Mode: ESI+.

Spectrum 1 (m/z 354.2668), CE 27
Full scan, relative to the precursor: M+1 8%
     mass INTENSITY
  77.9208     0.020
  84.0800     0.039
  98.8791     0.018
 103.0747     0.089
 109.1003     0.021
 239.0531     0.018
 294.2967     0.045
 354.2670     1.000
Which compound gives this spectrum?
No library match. No confident formula. Low-mass fragments fit 109.1003 C8H13+, 84.0800 C5H10N+. Often a marker: 84.0800 (lysine or pipecolate immonium); isomers are possible. Observed at 2.9 min.

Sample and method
Species: Helicoverpa armigera
Instrument: Thermo Fusion Tribrid Orbitrap
Treatment: artificial diet (control)
Medium: artificial diet
Material: whole larvae
Time: late response (48 h)
Method: positive mode
This injection: sample source: Late
Study: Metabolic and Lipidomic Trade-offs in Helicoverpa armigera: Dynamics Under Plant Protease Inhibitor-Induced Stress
